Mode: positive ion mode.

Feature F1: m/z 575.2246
365.138 : 100;
337.104 : 81;
261.109 : 47 [C13H18NaO4+];
366.140 : 27;
338.108 : 16;
233.079 : 13;
262.112 : 8;
367.151 : 3
Interpretation: Ion C31H36NaO9+, likely [M+Na]+ of C31H36O9; structure open. Estimated probability 0.80. Retention 88 s.

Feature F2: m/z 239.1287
105.034 : 100 [C7H5O+];
106.038 : 12;
95.050 : 11 [C6H7O+];
163.076 : 10 [C10H11O2+];
197.011 : 7;
215.023 : 7;
149.010 : 6;
97.029 : 6 [C5H5O2+];
163.031 : 5;
179.001 : 5
Interpretation: Ion C13H19O4+, likely [M+H]+ of C13H18O4; structure open. Likely class: Benzene and substituted derivatives. A better scan would help confirm this. Estimated probability 0.75. Retention 95 s.
Ranked candidates for C13H18O4 [M+H]+: 1-(2-hydroxypropoxy)propan-2-yl benzoate, CC(O)COCC(C)OC(=O)c1ccccc1 (6%); 2-(2-hydroxypropoxy)propyl benzoate, CC(O)COC(C)COC(=O)c1ccccc1 (5%); 3-(3-hydroxypropoxy)propyl benzoate, O=C(OCCCOCCCO)c1ccccc1 (4%); something else (85%)

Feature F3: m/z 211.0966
105.035 : 100 [C7H5O+ benzoyl];
149.060 : 56 [C9H9O2+];
95.050 : 12 [C6H7O+];
106.037 : 6;
77.039 : 6 [C6H5+ phenyl];
150.063 : 3
Interpretation: [M+H]+ of C11H14O4, probably 2-(2-Hydroxyethoxy)ethyl benzoate, O=C(OCCOCCO)c1ccccc1. Likely class: Benzene and substituted derivatives. Estimated probability 0.75. Retention 100 s.
Ranked candidates for C11H14O4 [M+H]+: 2-(2-Hydroxyethoxy)ethyl benzoate, O=C(OCCOCCO)c1ccccc1 (75%); something else (25%)

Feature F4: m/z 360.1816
163.076 : 100 [C10H11O2+];
105.034 : 87 [C7H5O+];
181.050 : 18 [C9H9O4+];
164.078 : 9;
106.038 : 9;
149.057 : 5
Interpretation: [M+NH4]+ of C20H22O5; best candidate, uncertain: Di(propylene glycol) dibenzoate, CC(COCC(C)OC(=O)c1ccccc1)OC(=O)c1ccccc1. Likely class: Benzene and substituted derivatives. Estimated probability 0.62. Retention 102 s.
Ranked candidates for C20H22O5 [M+NH4]+: Di(propylene glycol) dibenzoate, CC(COCC(C)OC(=O)c1ccccc1)OC(=O)c1ccccc1 (62%); 2-(2-benzoyloxypropoxy)propyl benzoate, CC(COC(=O)c1ccccc1)OCC(C)OC(=O)c1ccccc1 (14%); 2-(1-benzoyloxypropan-2-yloxy)propyl benzoate, CC(COC(=O)c1ccccc1)OC(C)COC(=O)c1ccccc1 (6%); 3-(3-benzoyloxypropoxy)propyl benzoate, O=C(OCCCOCCCOC(=O)c1ccccc1)c1ccccc1 (4%); something else (14%)

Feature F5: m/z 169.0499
111.008 : 100 [C5H3O3+];
126.032 : 37;
141.055 : 27 [C7H9O3+];
68.999 : 14 [C3HO2+];
112.012 : 7;
84.961 : 5;
169.052 : 5 [C8H9O4+ precursor];
127.036 : 5;
93.022 : 5;
81.035 : 4
Interpretation: [M+H]+ of C8H8O4; best candidate, uncertain: 2,6-Dimethoxyquinone, COC1=CC(=O)C=C(OC)C1=O. Likely class: Organooxygen compounds. Estimated probability 0.60. Retention 105 s.
Ranked candidates for C8H8O4 [M+H]+: 2,6-Dimethoxyquinone, COC1=CC(=O)C=C(OC)C1=O (60%); 2,5-Dimethoxy-1,4-benzoquinone, COC1=CC(=O)C(OC)=CC1=O (14%); 4,5-dimethoxycyclohexa-3,5-diene-1,2-dione, COC1=CC(=O)C(=O)C=C1OC (5%); 3,5-dimethoxycyclohexa-3,5-diene-1,2-dione, COC1=CC(=O)C(=O)C(OC)=C1 (4%); something else (17%)

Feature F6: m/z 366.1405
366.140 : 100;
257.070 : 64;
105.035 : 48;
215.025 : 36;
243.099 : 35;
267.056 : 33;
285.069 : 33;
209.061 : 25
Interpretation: Tentative composition C20H22NaO5+. The selected precursor is its M+1 isotope peak. Retention 105 s.

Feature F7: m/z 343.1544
105.034 : 100 [C7H5O+];
163.075 : 82 [C10H11O2+];
181.050 : 12 [C9H9O4+];
164.079 : 12;
215.022 : 6;
106.038 : 5;
95.049 : 4
Interpretation: [M+H]+ of C20H22O5; best candidate, uncertain: Di(propylene glycol) dibenzoate, CC(COCC(C)OC(=O)c1ccccc1)OC(=O)c1ccccc1. Likely class: Benzene and substituted derivatives. Estimated probability 0.59. Retention 106 s.
Ranked candidates for C20H22O5 [M+H]+: Di(propylene glycol) dibenzoate, CC(COCC(C)OC(=O)c1ccccc1)OC(=O)c1ccccc1 (59%); 2-(2-benzoyloxypropoxy)propyl benzoate, CC(COC(=O)c1ccccc1)OCC(C)OC(=O)c1ccccc1 (11%); 3-(3-benzoyloxypropoxy)propyl benzoate, O=C(OCCCOCCCOC(=O)c1ccccc1)c1ccccc1 (10%); 2-(1-benzoyloxypropan-2-yloxy)propyl benzoate, CC(COC(=O)c1ccccc1)OC(C)COC(=O)c1ccccc1 (9%); something else (11%)

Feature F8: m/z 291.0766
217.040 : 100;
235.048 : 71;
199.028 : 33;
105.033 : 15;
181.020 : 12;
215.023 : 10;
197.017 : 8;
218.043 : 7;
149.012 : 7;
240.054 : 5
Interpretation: Likely metal adduct ion. Estimated probability 0.58. Retention 118 s.

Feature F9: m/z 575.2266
365.137 : 100;
337.106 : 95;
261.110 : 51 [C13H18NaO4+];
366.141 : 20;
338.109 : 19;
233.077 : 11 [C11H14NaO4+];
262.112 : 7;
339.112 : 4;
367.142 : 4;
263.094 : 3
Interpretation: Ion C31H36NaO9+, likely [M+Na]+ of C31H36O9; structure open. Estimated probability 0.80. Retention 120 s.

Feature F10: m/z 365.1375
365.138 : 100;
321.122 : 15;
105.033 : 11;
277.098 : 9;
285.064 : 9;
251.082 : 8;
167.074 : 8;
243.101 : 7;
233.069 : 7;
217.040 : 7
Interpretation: Tentative composition C20H22NaO5+. A better scan would help confirm this. Retention 122 s.

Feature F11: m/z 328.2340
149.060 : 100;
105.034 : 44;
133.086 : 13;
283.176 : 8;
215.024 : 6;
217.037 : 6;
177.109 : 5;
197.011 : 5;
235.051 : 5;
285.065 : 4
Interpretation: No annotation. Retention 124 s.

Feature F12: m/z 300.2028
137.060 : 100 [C8H9O2+];
89.060 : 82 [C4H9O2+];
133.087 : 50 [C6H13O3+];
215.026 : 19;
105.034 : 19 [C7H5O+];
283.173 : 17 [C12H27O7+];
177.113 : 14;
122.036 : 9;
195.123 : 8 [C8H19O5+];
134.090 : 8
Interpretation: [M+NH4]+ of C12H26O7, probably Hexaethylene glycol, OCCOCCOCCOCCOCCOCCO. Likely class: Organooxygen compounds. Estimated probability 0.82. Retention 126 s.
Ranked candidates for C12H26O7 [M+NH4]+: Hexaethylene glycol, OCCOCCOCCOCCOCCOCCO (82%); something else (18%)

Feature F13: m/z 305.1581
305.158 : 100 [C12H26NaO7+ precursor];
137.060 : 12 [C8H9O2+];
105.034 : 1 [C7H5O+];
138.061 : 1;
181.066 : 1;
122.036 : 1;
164.986 : 1;
215.022 : 1;
197.013 : 1;
285.065 : 1
Interpretation: [M+Na]+ of C12H26O7, probably Hexaethylene glycol, OCCOCCOCCOCCOCCOCCO. This ion alone may not settle the call. Estimated probability 0.80. Retention 128 s.

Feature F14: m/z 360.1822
163.076 : 100 [C10H11O2+];
105.034 : 90 [C7H5O+];
164.079 : 10;
185.082 : 10 [C9H13O4+];
106.036 : 6;
181.051 : 6 [C9H9O4+];
137.061 : 5 [C8H9O2+];
153.057 : 4 [C8H9O3+];
283.023 : 4;
163.035 : 4
Interpretation: [M+NH4]+ of C20H22O5; best candidate, uncertain: Di(propylene glycol) dibenzoate, CC(COCC(C)OC(=O)c1ccccc1)OC(=O)c1ccccc1. Likely class: Benzene and substituted derivatives. Estimated probability 0.61. Retention 135 s.
Ranked candidates for C20H22O5 [M+NH4]+: Di(propylene glycol) dibenzoate, CC(COCC(C)OC(=O)c1ccccc1)OC(=O)c1ccccc1 (61%); 2-(2-benzoyloxypropoxy)propyl benzoate, CC(COC(=O)c1ccccc1)OCC(C)OC(=O)c1ccccc1 (14%); 2-(1-benzoyloxypropan-2-yloxy)propyl benzoate, CC(COC(=O)c1ccccc1)OC(C)COC(=O)c1ccccc1 (6%); 3-(3-benzoyloxypropoxy)propyl benzoate, O=C(OCCCOCCCOC(=O)c1ccccc1)c1ccccc1 (4%); something else (15%)

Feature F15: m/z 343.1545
105.034 : 100 [C7H5O+];
163.076 : 99 [C10H11O2+];
185.082 : 26 [C9H13O4+];
153.054 : 15 [C8H9O3+];
181.050 : 9 [C9H9O4+];
164.078 : 9;
106.038 : 8;
154.062 : 8;
125.061 : 4 [C7H9O2+];
170.059 : 3
Interpretation: [M+H]+ of C20H22O5; best candidate, uncertain: Di(propylene glycol) dibenzoate, CC(COCC(C)OC(=O)c1ccccc1)OC(=O)c1ccccc1. Likely class: Benzene and substituted derivatives. Estimated probability 0.58. Retention 137 s.
Ranked candidates for C20H22O5 [M+H]+: Di(propylene glycol) dibenzoate, CC(COCC(C)OC(=O)c1ccccc1)OC(=O)c1ccccc1 (58%); 2-(2-benzoyloxypropoxy)propyl benzoate, CC(COC(=O)c1ccccc1)OCC(C)OC(=O)c1ccccc1 (11%); 3-(3-benzoyloxypropoxy)propyl benzoate, O=C(OCCCOCCCOC(=O)c1ccccc1)c1ccccc1 (10%); 2-(1-benzoyloxypropan-2-yloxy)propyl benzoate, CC(COC(=O)c1ccccc1)OC(C)COC(=O)c1ccccc1 (9%); something else (12%)

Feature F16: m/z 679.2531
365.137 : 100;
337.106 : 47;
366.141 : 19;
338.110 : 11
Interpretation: Tentative formulas, best first: C40H39O10+, score 0.12. Retention 144 s.

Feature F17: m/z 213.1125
105.034 : 100 [C7H5O+];
149.060 : 42 [C9H9O2+];
95.050 : 16 [C6H7O+];
167.072 : 16 [C9H11O3+];
106.037 : 13;
77.040 : 10 [C6H5+];
150.064 : 6;
107.049 : 5 [C7H7O+];
135.080 : 5 [C9H11O+];
123.044 : 4 [C7H7O2+]
Interpretation: Ion C11H17O4+, likely [M+H]+ of C11H16O4; structure open. A better scan would help confirm this. Estimated probability 0.80. Retention 149 s.
Ranked candidates for C11H16O4 [M+H]+: 4-(3-hydroxypropyl)-2,6-dimethoxyphenol, COc1cc(CCCO)cc(OC)c1O (10%); 2-[2-hydroxyethoxy(phenyl)methoxy]ethanol, OCCOC(OCCO)c1ccccc1 (3%); something else (87%)

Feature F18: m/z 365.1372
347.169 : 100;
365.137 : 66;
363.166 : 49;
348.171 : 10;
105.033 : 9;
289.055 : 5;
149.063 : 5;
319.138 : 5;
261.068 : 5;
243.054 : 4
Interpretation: Tentative composition C20H22NaO5+. This ion alone may not settle the call. Some main peaks are unassigned, so the spectrum may be mixed. Retention 152 s.

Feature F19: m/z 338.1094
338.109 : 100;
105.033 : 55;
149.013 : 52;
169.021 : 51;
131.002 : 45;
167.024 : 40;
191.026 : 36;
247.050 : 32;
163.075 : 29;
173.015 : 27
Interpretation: Tentative composition C18H18NaO5+. The selected precursor is its M+1 isotope peak. Retention 154 s.

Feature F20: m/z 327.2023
89.060 : 100;
133.086 : 71;
239.140 : 30 [C12H19N2O3+];
221.131 : 22 [C12H17N2O2+];
325.166 : 18;
177.113 : 16;
309.180 : 11;
223.144 : 10 [C12H19N2O2+];
307.153 : 10;
99.045 : 9 [C5H7O2+]
Interpretation: Ion C15H27N4O4+, likely [M+H]+ of C15H26N4O4; structure open. A better scan would help confirm this. Estimated probability 0.85. Retention 156 s.
Ranked candidates for C15H26N4O4 [M+H]+: CC=C(N)C(=O)N1CCCC1C(=O)NC(CCCCN)C(=O)O (in silico) (11%); something else (89%)

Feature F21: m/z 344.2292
89.061 : 100 [C4H9O2+];
133.086 : 72 [C6H13O3+];
105.034 : 33 [C7H5O+];
163.076 : 30 [C10H11O2+];
177.113 : 16 [C8H17O4+];
327.202 : 10 [C14H31O8+];
134.090 : 4;
164.080 : 4;
195.123 : 4;
90.064 : 3
Interpretation: [M+NH4]+ of C14H30O8, probably heptaethylene glycol, OCCOCCOCCOCCOCCOCCOCCO. Likely class: Organooxygen compounds. Estimated probability 0.87. Retention 157 s.
Ranked candidates for C14H30O8 [M+NH4]+: heptaethylene glycol, OCCOCCOCCOCCOCCOCCOCCO (87%); something else (13%)

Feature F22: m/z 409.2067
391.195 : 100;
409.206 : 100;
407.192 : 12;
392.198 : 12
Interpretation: Tentative composition C22H30N2NaO4+. This ion alone may not settle the call. Retention 162 s.

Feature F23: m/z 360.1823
163.076 : 100 [C10H11O2+];
105.034 : 68 [C7H5O+];
164.081 : 10;
197.014 : 5;
149.061 : 5 [C9H9O2+];
106.036 : 3;
159.069 : 3;
149.013 : 3
Interpretation: [M+NH4]+ of C20H22O5; best candidate, uncertain: Di(propylene glycol) dibenzoate, CC(COCC(C)OC(=O)c1ccccc1)OC(=O)c1ccccc1. Likely class: Benzene and substituted derivatives. Estimated probability 0.62. Retention 166 s.
Ranked candidates for C20H22O5 [M+NH4]+: Di(propylene glycol) dibenzoate, CC(COCC(C)OC(=O)c1ccccc1)OC(=O)c1ccccc1 (62%); 2-(2-benzoyloxypropoxy)propyl benzoate, CC(COC(=O)c1ccccc1)OCC(C)OC(=O)c1ccccc1 (14%); 2-(1-benzoyloxypropan-2-yloxy)propyl benzoate, CC(COC(=O)c1ccccc1)OC(C)COC(=O)c1ccccc1 (6%); 3-(3-benzoyloxypropoxy)propyl benzoate, O=C(OCCCOCCCOC(=O)c1ccccc1)c1ccccc1 (4%); something else (14%)

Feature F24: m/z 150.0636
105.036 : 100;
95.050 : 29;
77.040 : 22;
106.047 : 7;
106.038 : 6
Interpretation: The ion is C9H9O2+. The selected precursor is its M+1 isotope peak. Estimated probability 0.97. Retention 167 s.

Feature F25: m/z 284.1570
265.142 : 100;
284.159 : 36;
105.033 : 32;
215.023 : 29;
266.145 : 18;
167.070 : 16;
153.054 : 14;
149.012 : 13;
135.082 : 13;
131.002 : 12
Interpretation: Tentative composition C15H23O5+. The selected precursor is its M+1 isotope peak. Estimated probability 0.55. Retention 168 s.

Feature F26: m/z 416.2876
133.087 : 100 [C6H13O3+];
89.061 : 58 [C4H9O2+];
371.230 : 51 [C16H35O9+];
177.113 : 42 [C8H17O4+];
372.232 : 17;
134.091 : 15;
233.081 : 12;
416.286 : 12 [C18H42NO9+ precursor];
327.204 : 10 [C14H31O8+];
221.137 : 8 [C10H21O5+]
Interpretation: Ion C18H42NO9+, likely [M+NH4]+ of C18H38O9; structure open. Likely class: Organooxygen compounds. Estimated probability 0.82. Retention 170 s.
Ranked candidates for C18H38O9 [M+NH4]+: 3,6,9,12,15,18,21,24-octaoxahexacosan-1-ol, CCOCCOCCOCCOCCOCCOCCOCCOCCO (41%); something else (59%)

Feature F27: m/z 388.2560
89.061 : 100 [C4H9O2+];
133.087 : 85 [C6H13O3+];
177.113 : 26 [C8H17O4+];
371.230 : 12 [C16H35O9+];
134.090 : 5;
283.174 : 4;
327.203 : 4;
90.064 : 4;
107.071 : 4;
87.045 : 3
Interpretation: [M+NH4]+ of C16H34O9, probably Octaethylene glycol, OCCOCCOCCOCCOCCOCCOCCOCCO. Likely class: Organooxygen compounds. Estimated probability 0.89. Retention 170 s.
Ranked candidates for C16H34O9 [M+NH4]+: Octaethylene glycol, OCCOCCOCCOCCOCCOCCOCCOCCO (89%); something else (11%)

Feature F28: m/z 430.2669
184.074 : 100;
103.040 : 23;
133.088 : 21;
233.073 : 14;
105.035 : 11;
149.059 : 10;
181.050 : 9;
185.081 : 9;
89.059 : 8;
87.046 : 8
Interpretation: Fragments with one fitting formula: 89.059 C4H9O2+, 87.046 C4H7O2+. Retention 173 s.

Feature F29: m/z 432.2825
133.087 : 100 [C6H13O3+];
89.061 : 90 [C4H9O2+];
177.113 : 34 [C8H17O4+];
415.256 : 16 [C18H39O10+];
221.139 : 6 [C10H21O5+];
134.090 : 6;
90.064 : 5;
371.230 : 4;
87.045 : 3
Interpretation: [M+NH4]+ of C18H38O10, probably Nonaethylene glycol, OCCOCCOCCOCCOCCOCCOCCOCCOCCO. Likely class: Organooxygen compounds. Estimated probability 0.88. Retention 178 s.
Ranked candidates for C18H38O10 [M+NH4]+: Nonaethylene glycol, OCCOCCOCCOCCOCCOCCOCCOCCOCCO (88%); something else (12%)

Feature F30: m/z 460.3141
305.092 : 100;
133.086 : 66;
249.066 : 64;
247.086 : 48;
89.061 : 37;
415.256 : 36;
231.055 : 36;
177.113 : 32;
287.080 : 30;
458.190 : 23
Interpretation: Tentative composition C20H46NO10+. A better scan would help confirm this. Some main peaks are unassigned, so the spectrum may be mixed. Retention 179 s.

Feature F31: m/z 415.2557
89.061 : 100 [C4H9O2+];
133.087 : 82 [C6H13O3+];
239.127 : 39;
249.066 : 22;
177.114 : 20 [C8H17O4+];
231.055 : 14;
99.044 : 11 [C5H7O2+];
413.213 : 11;
87.044 : 10 [C4H7O2+];
233.081 : 10
Interpretation: [M+H]+ of C18H38O10, probably Nonaethylene glycol, OCCOCCOCCOCCOCCOCCOCCOCCOCCO. Likely class: Organooxygen compounds. Estimated probability 0.74. Retention 180 s.
Ranked candidates for C18H38O10 [M+H]+: Nonaethylene glycol, OCCOCCOCCOCCOCCOCCOCCOCCOCCO (74%); something else (26%)

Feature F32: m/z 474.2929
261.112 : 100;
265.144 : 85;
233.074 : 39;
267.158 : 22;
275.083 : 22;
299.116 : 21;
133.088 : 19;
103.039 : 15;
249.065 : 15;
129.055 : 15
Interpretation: The ion is C20H44NO11+. A better scan would help confirm this. Retention 182 s.

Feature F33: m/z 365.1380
365.139 : 100 [C20H22NaO5+ precursor];
345.188 : 22;
223.092 : 20 [C10H16NaO4+];
147.118 : 14 [C11H15+];
205.084 : 12 [C10H14NaO3+];
125.097 : 10 [C8H13O+];
243.097 : 9 [C13H16NaO3+];
327.172 : 9;
159.120 : 9;
235.084 : 9
Interpretation: Tentative composition C20H22NaO5+. A better scan would help confirm this. Estimated probability 0.73. Retention 185 s.

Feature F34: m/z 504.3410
133.086 : 100 [C6H13O3+];
177.114 : 52 [C8H17O4+];
89.061 : 51 [C4H9O2+];
459.284 : 41 [C20H43O11+];
504.339 : 27 [C22H50NO11+ precursor];
460.286 : 11;
221.140 : 8 [C10H21O5+];
131.049 : 7 [C9H7O+];
249.112 : 7 [C14H17O4+];
317.140 : 7
Interpretation: Tentative composition C22H50NO11+. Estimated probability 0.65. Retention 187 s.
Ranked candidates for C22H46O11 [M+NH4]+: CCOCCOCCOCCOCCOCCOCCOCCOCCOCCOCCO (30%); something else (70%)

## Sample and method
Organism: Homo sapiens
MS platform: maXis
Preparation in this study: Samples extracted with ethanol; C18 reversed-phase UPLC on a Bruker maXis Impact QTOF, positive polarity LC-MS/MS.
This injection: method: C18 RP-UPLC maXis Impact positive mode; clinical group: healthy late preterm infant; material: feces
